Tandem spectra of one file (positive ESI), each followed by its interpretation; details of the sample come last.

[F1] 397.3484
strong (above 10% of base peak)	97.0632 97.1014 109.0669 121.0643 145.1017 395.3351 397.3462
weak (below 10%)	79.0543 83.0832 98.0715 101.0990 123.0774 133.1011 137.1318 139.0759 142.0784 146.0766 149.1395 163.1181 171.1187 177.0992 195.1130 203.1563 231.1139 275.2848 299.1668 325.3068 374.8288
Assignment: The ion is C28H45O+. A better scan would help confirm this. Retention time: 8.5 min.

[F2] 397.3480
strong (above 10% of base peak)	81.0700 [C6H9+] 83.0856 [C6H11+] 97.0652 [C6H9O+] 109.0651 [C7H9O+] 125.1338 [C9H17+] 395.3295 397.3468 [precursor]
weak (below 10%)	79.0553 [C6H7+] 98.0684 105.0688 107.0526 107.0852 [C8H11+] 109.0995 121.0642 [C8H9O+] 122.8868 123.0780 133.1022 [C10H13+] 145.1008 [C11H13+] 159.1162 184.1204 191.1781 203.1828 218.1979 255.1749 [C18H23O+ loss of C10H22] 271.2091 326.2411 327.2603 378.3730
Assignment: Ion C28H45O+, likely [M+H]+ of C28H44O; structure open. Likely class: Steroids and steroid derivatives. Retention time: 8.7 min.
Ranked candidates for C28H44O [M+H]+: CC(C)C(C)C=CC(C)C1CCC2C3CCC4=CC(=O)CCC4(C)C3CCC12C, p=0.45 | CCC(C=CCC1CCC2C3CCC4=CC(=O)CCC4(C)C3CCC12C)C(C)C, p=0.07 | C=CC(C)CCCC(C)C1CCC2C3CCC4=CC(=O)CCC4(C)C3CCC12C, p=0.05 | other, p=0.43

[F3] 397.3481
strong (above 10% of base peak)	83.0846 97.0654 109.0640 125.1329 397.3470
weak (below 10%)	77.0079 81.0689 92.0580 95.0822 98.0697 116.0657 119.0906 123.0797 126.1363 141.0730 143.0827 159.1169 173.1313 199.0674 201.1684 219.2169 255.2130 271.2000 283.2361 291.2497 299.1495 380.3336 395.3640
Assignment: Tentative composition C28H45O+. A better scan would help confirm this. Retention time: 8.8 min.

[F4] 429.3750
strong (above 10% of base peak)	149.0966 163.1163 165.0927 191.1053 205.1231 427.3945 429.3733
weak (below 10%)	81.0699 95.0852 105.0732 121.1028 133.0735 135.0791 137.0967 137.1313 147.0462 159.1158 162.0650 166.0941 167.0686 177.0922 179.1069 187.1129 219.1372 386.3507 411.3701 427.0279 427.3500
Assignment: The ion is C29H49O2+. A better scan would help confirm this. Retention time: 8.8 min.

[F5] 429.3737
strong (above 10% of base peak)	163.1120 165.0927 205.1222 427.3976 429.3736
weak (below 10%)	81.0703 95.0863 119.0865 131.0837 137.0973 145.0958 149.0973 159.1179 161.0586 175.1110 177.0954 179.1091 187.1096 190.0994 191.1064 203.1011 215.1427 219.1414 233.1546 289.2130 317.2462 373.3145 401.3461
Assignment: The ion is C29H49O2+. Retention time: 8.9 min.

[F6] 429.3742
strong (above 10% of base peak)	149.0982 163.1127 [C11H15O+] 165.0916 [C10H13O2+] 177.0933 191.1102 205.1220 [C13H17O2+] 427.3945 429.3756 [precursor]
weak (below 10%)	81.0679 85.0987 123.1214 128.0626 135.0806 [C9H11O+] 145.1022 [C11H13+] 150.1001 161.0587 166.0942 177.1225 178.0990 189.1320 190.1058 203.1116 233.1565 247.1664 289.2157 [C19H29O2+ loss of C10H20] 359.2896 401.3380 411.3567
Assignment: The ion is C29H49O2+. A better scan would help confirm this. Retention time: 8.9 min.

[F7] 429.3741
strong (above 10% of base peak)	149.0967 [C10H13O+] 165.0917 [C10H13O2+] 205.1217 [C13H17O2+] 429.3727 [precursor]
weak (below 10%)	83.0842 85.0996 107.0853 [C8H11+] 119.0845 121.1009 [C9H13+] 133.1003 135.0821 137.0950 159.0788 163.1120 [C11H15O+] 166.0929 177.0913 [C11H13O2+] 177.1278 [C12H17O+] 179.1054 187.1137 189.0912 [C12H13O2+] 190.0990 [C12H14O2+•] 191.1061 [C12H15O2+] 201.1250 233.1568 247.1655 289.2162 [C19H29O2+ loss of C10H20] 427.3601 427.4056
Assignment: The ion is C29H49O2+. A better scan would help confirm this. Retention time: 9.0 min.

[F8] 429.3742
strong (above 10% of base peak)	165.0918 [C10H13O2+] 203.1078 [C13H15O2+] 204.1135 369.3551 [C27H45+ loss of C2H4O2] 427.3559 429.3743 [precursor]
weak (below 10%)	81.0696 [C6H9+] 83.0859 [C6H11+] 95.0859 [C7H11+] 119.0869 129.0700 [C10H9+] 135.1185 137.0974 147.1182 149.0960 [C10H13O+] 163.1122 [C11H15O+] 164.0855 166.0954 175.1121 191.1082 [C12H15O2+] 201.0924 205.1219 [C13H17O2+] 217.1278 219.1435 231.1417 370.3548 387.3621 [C27H47O+ loss of C2H2O] 427.3924
Assignment: Ion C29H49O2+, likely [M+H]+ of C29H48O2; structure open. Likely class: Prenol lipids. Retention time: 9.0 min.
Ranked candidates for C29H48O2 [M+H]+: Cc1c(C)c2c(c(C)c1O)C=CC(C)(CCCC(C)CCCC(C)CCCC(C)C)O2, p=0.30 | C=C(C)C(CCC(C)CCCC(C)C)CCC1(C)CCc2c(C)c(O)c(C)c(C)c2O1, p=0.04 | other, p=0.66

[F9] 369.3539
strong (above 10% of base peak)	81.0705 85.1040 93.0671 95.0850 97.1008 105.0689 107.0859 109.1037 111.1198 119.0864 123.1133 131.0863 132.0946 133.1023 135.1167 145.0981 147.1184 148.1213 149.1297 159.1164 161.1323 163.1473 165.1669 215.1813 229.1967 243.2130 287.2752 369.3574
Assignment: Small ions: 161.1323 C12H17+, 135.1167 C10H15+, 133.1023 C10H13+, 131.0863 C10H11+, 119.0864 C9H11+, 107.0859 C8H11+, 97.1008 C7H13+, 81.0705 C6H9+. Retention time: 9.2 min.

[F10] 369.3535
strong (above 10% of base peak)	135.1182 [C10H15+] 147.1184 161.1340 [C12H17+] 369.3539 [precursor]
weak (below 10%)	81.0697 [C6H9+] 83.0859 [C6H11+] 95.0852 [C7H11+] 105.0705 [C8H9+] 109.1015 [C8H13+] 111.1175 [C8H15+] 119.0863 [C9H11+] 121.1011 [C9H13+] 123.1172 [C9H15+] 133.1039 149.1314 151.1503 159.1186 162.1377 163.1504 175.1481 [C13H19+ loss of C14H26] 189.1633 [C14H21+ loss of C13H24] 203.1790 [C15H23+ loss of C12H22] 215.1794 [C16H23+ loss of C11H22] 229.1979 243.2126 [C18H27+ loss of C9H18] 257.2300 259.2437 [C19H31+ loss of C8H14] 287.2736 [C21H35+ loss of C6H10]
Assignment: [M+H-H2O]+ of C27H46O; best candidate, uncertain: Cholesterol, CC(C)CCCC(C)C1CCC2C3CC=C4CC(O)CCC4(C)C3CCC12C. Retention time: 9.2 min.
Ranked candidates for C27H46O [M+H-H2O]+: Cholesterol, CC(C)CCCC(C)C1CCC2C3CC=C4CC(O)CCC4(C)C3CCC12C, p=0.60 | other, p=0.40

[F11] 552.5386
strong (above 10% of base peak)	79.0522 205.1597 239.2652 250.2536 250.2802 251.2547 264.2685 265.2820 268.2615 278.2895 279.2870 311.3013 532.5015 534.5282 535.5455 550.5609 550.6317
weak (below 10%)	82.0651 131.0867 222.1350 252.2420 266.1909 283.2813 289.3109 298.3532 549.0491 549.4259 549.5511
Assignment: Ion C35H70NO3+, likely [M+H]+ of C35H69NO3; structure open. Retention time: 9.3 min.

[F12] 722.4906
strong (above 10% of base peak)	251.0480 [C12H12O4P+] 327.0812 383.1443 439.2035 [C26H32O4P+] 440.1986 [C25H31NO4P+] 495.2672 [C30H40O4P+] 496.2692 551.3299 [C34H48O4P+ loss of C10H21NO] 607.3929 [C38H56O4P+ loss of C6H13NO] 608.3964 663.4512 [C42H64O4P+ loss of C2H5NO] 664.4523 [C41H63NO4P+ loss of C3H6O] 685.4343
weak (below 10%)	97.1009 147.1176 [C11H15+] 149.1275 283.7197 328.0743 [C17H15NO4P+] 363.1727 384.1398 497.2691 551.3749 552.3366 553.3514 609.3996 665.4664 686.4437 719.5866
Assignment: Tentative composition C44H69NO5P+. Retention time: 9.4 min.

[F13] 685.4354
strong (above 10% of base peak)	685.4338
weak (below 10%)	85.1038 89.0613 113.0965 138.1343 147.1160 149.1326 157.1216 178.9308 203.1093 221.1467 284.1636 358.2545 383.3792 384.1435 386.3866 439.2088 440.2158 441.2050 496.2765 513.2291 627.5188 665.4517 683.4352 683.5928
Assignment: Tentative composition C42H63NaO4P+. Another ion of the same compound would help confirm this. Retention time: 9.4 min.

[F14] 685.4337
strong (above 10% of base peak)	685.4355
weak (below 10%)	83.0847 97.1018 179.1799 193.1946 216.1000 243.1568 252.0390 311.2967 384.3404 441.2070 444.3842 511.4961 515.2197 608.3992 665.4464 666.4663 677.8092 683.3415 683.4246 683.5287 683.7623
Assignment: The ion is C42H63NaO4P+. Another ion of the same compound would help confirm this. Retention time: 9.4 min.

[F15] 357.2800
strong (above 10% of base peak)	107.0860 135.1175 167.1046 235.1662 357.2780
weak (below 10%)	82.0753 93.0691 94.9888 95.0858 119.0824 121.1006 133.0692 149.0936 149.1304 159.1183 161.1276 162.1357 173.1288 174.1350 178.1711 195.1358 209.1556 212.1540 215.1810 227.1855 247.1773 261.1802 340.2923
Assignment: The ion is C24H37O2+. Retention time: 9.4 min.

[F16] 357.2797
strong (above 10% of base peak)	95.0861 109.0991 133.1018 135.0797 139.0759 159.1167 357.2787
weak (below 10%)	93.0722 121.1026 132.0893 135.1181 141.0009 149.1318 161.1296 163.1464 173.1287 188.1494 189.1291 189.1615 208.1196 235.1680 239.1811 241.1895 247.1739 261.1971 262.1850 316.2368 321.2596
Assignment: The ion is C24H37O2+. Retention time: 9.5 min.

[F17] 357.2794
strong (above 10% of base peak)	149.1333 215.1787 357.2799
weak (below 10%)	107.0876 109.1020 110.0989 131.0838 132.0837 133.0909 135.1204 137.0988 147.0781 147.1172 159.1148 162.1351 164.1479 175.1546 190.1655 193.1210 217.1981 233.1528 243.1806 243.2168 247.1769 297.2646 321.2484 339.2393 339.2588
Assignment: Tentative composition C24H37O2+. Retention time: 9.5 min.

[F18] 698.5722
strong (above 10% of base peak)	341.2819 416.3158 [C26H42NO3+] 417.3186
weak (below 10%)	76.0381 121.1060 133.1133 145.1011 149.1321 [C11H17+] 163.1136 163.1484 [C12H19+] 203.1795 213.1676 245.2307 254.1774 294.2137 311.3036 323.2751 [C24H35+] 334.2385 342.2886 418.3259 696.5618
Assignment: Tentatively CCCCCCCCC=CCCCCCCCC(=O)OC1CCC2(C)C(CCC3C2CCC2(C)C(C(C)CCC(=O)NCC(=O)O)CCC32)C1 or a related isomer (C44H75NO5, [M+H]+). Likely class: Steroids and steroid derivatives. Retention time: 9.5 min.
Ranked candidates for C44H75NO5 [M+H]+: CCCCCCCCC=CCCCCCCCC(=O)OC1CCC2(C)C(CCC3C2CCC2(C)C(C(C)CCC(=O)NCC(=O)O)CCC32)C1, p=0.62 | other, p=0.38

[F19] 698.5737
strong (above 10% of base peak)	323.2743 [C24H35+] 341.2824 416.3158 [C26H42NO3+] 417.3119
weak (below 10%)	76.0383 109.1030 113.0949 131.0829 135.1190 149.1298 158.0808 159.1173 161.1360 163.1111 163.1477 [C12H19+] 164.1583 173.1355 179.1871 184.1014 185.1350 187.1477 [C14H19+] 189.1715 215.1840 240.1562 252.1548 253.1978 416.2696 695.4536
Assignment: Ion C44H76NO5+, likely [M+H]+ of C44H75NO5; structure open. Retention time: 9.6 min.
Ranked candidates for C44H75NO5 [M+H]+: CCCCCCCCC=CCCCCCCCC(=O)OC1CCC2(C)C(CCC3C2CCC2(C)C(C(C)CCC(=O)NCC(=O)O)CCC32)C1, p=0.39 | other, p=0.61

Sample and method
Species: Homo sapiens
Mass spectrometer: maXis
Method: RP C18 LC-MS/MS positive, maXis qTOF
Extract: 90% ethanol
Material: feces (swab extract)
Data set: AMG 500 antibiotics 09222016
